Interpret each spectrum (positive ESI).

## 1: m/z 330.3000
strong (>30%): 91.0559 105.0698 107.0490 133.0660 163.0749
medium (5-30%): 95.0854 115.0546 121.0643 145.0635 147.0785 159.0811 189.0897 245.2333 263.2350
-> Candidate ion formulas, none certain: C19H40NO3+ (84% of fragment height). Under C19H40NO3+: peaks explained: 263.2350 C18H31O+, 121.0643 C8H9O+, 107.0490 C7H7O+, 105.0698 C8H9+, 95.0854 C7H11+, 91.0559 C7H7+. Retention 8.7 min.

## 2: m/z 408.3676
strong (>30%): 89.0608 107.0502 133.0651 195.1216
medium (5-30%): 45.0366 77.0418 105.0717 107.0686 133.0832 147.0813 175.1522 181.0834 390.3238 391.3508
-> C22H50NO5+; most likely C22H46O5 as [M+NH4]+. No structure assigned. Class: Organooxygen compounds. This scan alone may not settle the call. (p = 0.77). Retention 8.7 min.
Ranked candidates for C22H46O5 [M+NH4]+: 2-[2-[2-(2-tetradecoxyethoxy)ethoxy]ethoxy]ethanol, CCCCCCCCCCCCCCOCCOCCOCCOCCO: 24%; something else: 76%
Assigned peaks: m/z 107.0502 C7H7O+; m/z 195.1216 C8H19O5+

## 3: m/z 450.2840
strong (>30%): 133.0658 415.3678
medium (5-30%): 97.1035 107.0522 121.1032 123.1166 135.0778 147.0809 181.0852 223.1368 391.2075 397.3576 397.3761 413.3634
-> Composition C25H40NO6+; not identified further. This scan alone may not settle the call. Some main peaks are unassigned, so the spectrum may be mixed. Retention 8.7 min.

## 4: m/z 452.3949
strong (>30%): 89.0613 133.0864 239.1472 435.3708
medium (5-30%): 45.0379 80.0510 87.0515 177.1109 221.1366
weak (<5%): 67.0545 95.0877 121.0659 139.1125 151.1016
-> Likely CCCCCCCCCCCCCCOCCOCCOCCOCCOCCO or a close isomer (C24H50O6, [M+NH4]+). Class: Organooxygen compounds. (p = 0.72). Retention 8.7 min.
Ranked candidates for C24H50O6 [M+NH4]+: CCCCCCCCCCCCCCOCCOCCOCCOCCOCCO: 72%; something else: 28%
Assigned peaks: m/z 67.0545 C5H7+; m/z 239.1472 C10H23O6+; m/z 435.3708 C24H51O6+ (loss of NH3)

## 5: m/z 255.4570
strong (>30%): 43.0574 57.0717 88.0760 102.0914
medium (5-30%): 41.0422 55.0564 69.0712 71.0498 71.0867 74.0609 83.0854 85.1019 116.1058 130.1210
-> No confident match or formula. Retention 8.7 min.

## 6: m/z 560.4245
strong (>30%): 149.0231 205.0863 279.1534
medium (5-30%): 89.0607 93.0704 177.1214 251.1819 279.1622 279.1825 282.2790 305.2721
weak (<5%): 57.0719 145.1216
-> Small ions: 93.0704 C7H9+, 89.0607 C4H9O2+. Retention 8.8 min.

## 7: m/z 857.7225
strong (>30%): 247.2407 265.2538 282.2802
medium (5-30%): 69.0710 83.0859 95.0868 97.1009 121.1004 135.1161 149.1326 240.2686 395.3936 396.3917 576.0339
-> Small ions: 97.1009 C7H13+, 95.0868 C7H11+, 83.0859 C6H11+, 69.0710 C5H9+. Retention 8.8 min.

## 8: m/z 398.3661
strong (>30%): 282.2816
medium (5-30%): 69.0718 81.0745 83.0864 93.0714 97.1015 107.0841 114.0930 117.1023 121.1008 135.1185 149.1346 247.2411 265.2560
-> Small ions: 135.1185 C10H15+, 117.1023 C5H13N2O+, 114.0930 C6H12NO+, 97.1015 C7H13+, 93.0714 C7H9+, 83.0864 C6H11+. Candidate ion formulas, none certain: C24H48NO3+ (59% of fragment height). Retention 8.8 min.

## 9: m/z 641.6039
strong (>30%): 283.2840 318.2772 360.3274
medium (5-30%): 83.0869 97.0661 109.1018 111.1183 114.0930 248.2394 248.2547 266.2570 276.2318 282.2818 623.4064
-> Small ions: 114.0930 C6H12NO+, 111.1183 C8H15+, 109.1018 C8H13+, 97.0661 C6H9O+, 83.0869 C6H11+. Retention 8.8 min.

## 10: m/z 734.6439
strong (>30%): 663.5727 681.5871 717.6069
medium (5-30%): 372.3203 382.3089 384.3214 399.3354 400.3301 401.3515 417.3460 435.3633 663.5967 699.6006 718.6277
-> Best ion formula, uncertain: C44H84N3O5+. Another ion of the same compound would help confirm this. (p = 0.68). Retention 8.8 min.
Assigned peaks: m/z 372.3203 C20H42N3O3+; m/z 384.3214 C21H42N3O3+; m/z 399.3354 C26H43N2O+; m/z 401.3515 C26H45N2O+; m/z 417.3460 C26H45N2O2+; m/z 663.5727 C40H75N2O5+ (loss of C4H9N); m/z 663.5967 C42H79O5+ (loss of C2H5N3); m/z 681.5871 C44H77N2O3+ (loss of 2 H2O + NH3); m/z 699.6006 C44H79N2O4+ (loss of H2O + NH3)

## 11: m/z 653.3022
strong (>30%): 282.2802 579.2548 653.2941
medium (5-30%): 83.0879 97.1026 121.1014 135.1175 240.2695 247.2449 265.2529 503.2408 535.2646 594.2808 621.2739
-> C37H41N4O7+; most likely C37H40N4O7 as [M+H]+. No structure assigned. This scan alone may not settle the call. (p = 0.77). Retention 8.9 min.
Ranked candidates for C37H40N4O7 [M+H]+: C=Cc1c(C)c2cc3nc(c4c5nc(cc6[nH]c(cc1[nH]2)c(C)c6CC)C(C)=C5C(=O)OC4(OC)C(=O)OC)C(CCC(=O)OC)C3C: 21%; C=Cc1c2[nH]c(c1C)C=C1N=C(C(=C(O)C(=O)OC)C3=NC(=CC4=NC(=C2)C(C)=C4CC)C(C)=C3C(=O)OC)C(CCC(=O)OC)C1C: 17%; something else: 62%
Assigned peaks: m/z 97.1026 C7H13+; m/z 121.1014 C9H13+; m/z 135.1175 C10H15+; m/z 579.2548 C35H35N2O6+ (loss of C2H6N2O); m/z 621.2739 C36H37N4O6+ (loss of CH4O); m/z 653.2941 precursor

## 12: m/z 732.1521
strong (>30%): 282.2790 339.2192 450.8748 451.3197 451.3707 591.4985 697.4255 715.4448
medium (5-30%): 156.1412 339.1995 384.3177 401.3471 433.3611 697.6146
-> Not annotated. Retention 8.9 min.

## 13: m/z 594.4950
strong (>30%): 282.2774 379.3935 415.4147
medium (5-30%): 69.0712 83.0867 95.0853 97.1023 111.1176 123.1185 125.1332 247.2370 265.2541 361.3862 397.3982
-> Composition C32H68NO8+; not identified further. (p = 0.98). Retention 8.9 min.
Assigned peaks: m/z 69.0712 C5H9+; m/z 83.0867 C6H11+; m/z 95.0853 C7H11+; m/z 97.1023 C7H13+; m/z 111.1176 C8H15+; m/z 123.1185 C9H15+; m/z 125.1332 C9H17+; m/z 265.2541 C18H33O+; m/z 282.2774 C18H36NO+; m/z 415.4147 C26H55O3+

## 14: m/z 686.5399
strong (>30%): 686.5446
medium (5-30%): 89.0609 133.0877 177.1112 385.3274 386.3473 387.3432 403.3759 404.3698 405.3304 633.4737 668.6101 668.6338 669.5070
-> Small ions: 89.0609 C4H9O2+. Retention 8.9 min.

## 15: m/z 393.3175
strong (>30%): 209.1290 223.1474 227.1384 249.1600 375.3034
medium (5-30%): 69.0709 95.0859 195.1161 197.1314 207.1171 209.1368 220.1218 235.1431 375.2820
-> Best ion formula, uncertain: C28H41O+. This scan alone may not settle the call. (p = 0.85). Retention 8.9 min.
Ranked candidates: Citreoanthrasteroide B, Cc1c2c(cc3c1CC(O)CC3)C1CCC(C(C)C=CC(C)C(C)C)C1(C)C=C2 as [M+H]+: 10%; ergosta-7,9(11),22-trien-3beta,5beta,6beta-triol, CC(C)C(C)C=CC(C)C1CCC2C3=CC(O)C4(O)CC(O)CCC4(C)C3=CCC21C as [M+H-2H2O]+: 3%; something else: 87%
Assigned peaks: m/z 69.0709 C5H9+; m/z 95.0859 C7H11+; m/z 195.1161 C15H15+; m/z 197.1314 C15H17+; m/z 207.1171 C16H15+; m/z 223.1474 C17H19+; m/z 375.3034 C28H39+ (loss of H2O)

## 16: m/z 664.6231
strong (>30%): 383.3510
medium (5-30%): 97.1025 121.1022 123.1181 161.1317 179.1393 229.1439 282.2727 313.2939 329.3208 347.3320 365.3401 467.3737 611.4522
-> Candidate ion formulas, none certain: C42H82NO4+ (70% of fragment height). Under C42H82NO4+: main product ions: 383.3510 C24H47O3+, 365.3401 C24H45O2+, 347.3320 C24H43O+, 329.3208 C24H41+, 229.1439 C12H21O4+, 161.1317 C12H17+, 123.1181 C9H15+, 121.1022 C9H13+, 97.1025 C7H13+. Retention 8.9 min.

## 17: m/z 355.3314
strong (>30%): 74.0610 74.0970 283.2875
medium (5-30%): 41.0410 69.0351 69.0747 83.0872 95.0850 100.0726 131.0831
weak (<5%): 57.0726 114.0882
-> Candidate ion formulas, none certain: C21H43N2O2+ (74% of fragment height). The first would be C21H42N2O2 as [M+H]+. Under C21H43N2O2+: main product ions: 131.0831 C5H11N2O2+, 95.0850 C7H11+, 83.0872 C6H11+, 74.0970 C4H12N+, 74.0610 C3H8NO+, 69.0351 C4H5O+. Retention 8.9 min.

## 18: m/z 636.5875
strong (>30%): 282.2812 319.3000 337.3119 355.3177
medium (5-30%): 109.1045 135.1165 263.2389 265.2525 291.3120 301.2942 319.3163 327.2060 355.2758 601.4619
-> Best ion formula, uncertain: C40H78NO4+. This scan alone may not settle the call. (p = 0.78). Retention 8.9 min.
Assigned peaks: m/z 135.1165 C10H15+; m/z 263.2389 C18H31O+; m/z 265.2525 C18H33O+; m/z 282.2812 C18H36NO+; m/z 319.3000 C22H39O+; m/z 337.3119 C22H41O2+; m/z 355.3177 C22H43O3+

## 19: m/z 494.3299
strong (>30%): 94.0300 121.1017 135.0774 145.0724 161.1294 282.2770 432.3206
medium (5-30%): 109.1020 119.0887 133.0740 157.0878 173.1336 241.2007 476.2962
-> Small ions: 121.1017 C9H13+, 109.1020 C8H13+. Retention 8.9 min.

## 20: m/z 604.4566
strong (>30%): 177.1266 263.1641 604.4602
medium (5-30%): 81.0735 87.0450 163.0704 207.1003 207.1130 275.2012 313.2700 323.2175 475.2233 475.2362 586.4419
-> Small ions: 87.0450 C4H7O2+. Retention 8.9 min.

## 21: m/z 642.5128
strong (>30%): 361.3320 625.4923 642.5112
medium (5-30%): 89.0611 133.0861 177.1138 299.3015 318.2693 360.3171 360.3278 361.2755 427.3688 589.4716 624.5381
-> Small ions: 89.0611 C4H9O2+. Retention 8.9 min.

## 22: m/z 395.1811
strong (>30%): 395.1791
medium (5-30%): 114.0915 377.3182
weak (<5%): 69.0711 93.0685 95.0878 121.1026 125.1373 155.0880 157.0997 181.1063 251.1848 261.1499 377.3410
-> Small ions: 121.1026 C9H13+, 69.0711 C5H9+. Retention 9.0 min.

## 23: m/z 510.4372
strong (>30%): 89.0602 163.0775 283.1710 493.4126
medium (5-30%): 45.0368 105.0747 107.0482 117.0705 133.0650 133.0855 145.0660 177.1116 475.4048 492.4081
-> Best ion formula, uncertain: C27H60NO7+. This scan alone may not settle the call. (p = 0.75). Retention 9.0 min.
Assigned peaks: m/z 107.0482 C7H7O+; m/z 117.0705 C9H9+; m/z 133.0650 C9H9O+; m/z 145.0660 C10H9O+; m/z 493.4126 C27H57O7+ (loss of NH3)

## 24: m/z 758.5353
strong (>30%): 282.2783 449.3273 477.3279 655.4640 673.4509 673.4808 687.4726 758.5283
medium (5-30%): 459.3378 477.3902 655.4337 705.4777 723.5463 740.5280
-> Losses from the precursor: H2O to 740.5280. Retention 9.0 min.

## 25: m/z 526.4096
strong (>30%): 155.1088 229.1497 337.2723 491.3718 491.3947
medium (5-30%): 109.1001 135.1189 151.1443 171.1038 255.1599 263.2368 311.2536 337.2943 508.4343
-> Best ion formula, uncertain: C30H56NO6+. Class: Glycerolipids. This scan alone may not settle the call. (p = 0.87). Retention 9.0 min.
Assigned peaks: m/z 109.1001 C8H13+; m/z 255.1599 C14H23O4+; m/z 263.2368 C18H31O+; m/z 337.2723 C21H37O3+; m/z 491.3718 C30H51O5+ (loss of H2O + NH3)

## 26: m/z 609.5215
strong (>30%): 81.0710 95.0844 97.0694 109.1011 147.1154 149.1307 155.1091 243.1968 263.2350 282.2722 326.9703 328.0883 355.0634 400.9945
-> Small ions: 81.0710 C6H9+. Retention 9.0 min.

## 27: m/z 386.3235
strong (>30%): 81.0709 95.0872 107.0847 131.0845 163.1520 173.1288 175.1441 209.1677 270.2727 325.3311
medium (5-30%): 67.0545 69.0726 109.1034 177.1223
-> Best ion formula, uncertain: C22H44NO4+. This scan alone may not settle the call. Retention 9.0 min.

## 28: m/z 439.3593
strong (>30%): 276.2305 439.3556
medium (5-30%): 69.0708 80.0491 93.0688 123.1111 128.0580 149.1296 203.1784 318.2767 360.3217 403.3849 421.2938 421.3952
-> Best ion formula, uncertain: C30H47O2+. This scan alone may not settle the call. Retention 9.0 min.

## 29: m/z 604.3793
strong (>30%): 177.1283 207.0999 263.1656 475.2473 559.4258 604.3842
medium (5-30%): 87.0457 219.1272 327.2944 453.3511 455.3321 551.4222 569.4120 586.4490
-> [M+NH4]+ of C34H50O8; best candidate, uncertain: Cc1cc(CCC(=O)OCCOCCOCCOC(=O)CCc2cc(C)c(O)c(C(C)(C)C)c2)cc(C(C)(C)C)c1O. Class: Benzene and substituted derivatives. This scan alone may not settle the call. (p = 0.66). Retention 9.0 min.
Ranked candidates for C34H50O8 [M+NH4]+: Cc1cc(CCC(=O)OCCOCCOCCOC(=O)CCc2cc(C)c(O)c(C(C)(C)C)c2)cc(C(C)(C)C)c1O: 66%; Cc1cc(O)c(C(C)(C)C)cc1CCC(=O)OCCOCCOCCOC(=O)CCc1cc(C(C)(C)C)c(O)cc1C: 4%; something else: 30%
Assigned peaks: m/z 87.0457 C4H7O2+; m/z 177.1283 C12H17O+; m/z 207.0999 C12H15O3+; m/z 263.1656 C16H23O3+; m/z 455.3321 C33H43O+; m/z 604.3842 precursor

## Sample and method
Source given for the study: unidentified soil organisms
Mass spectrometer: TripleTOF 5600
Sample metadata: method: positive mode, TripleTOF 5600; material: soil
Project: Nitrogen deposition soil samples
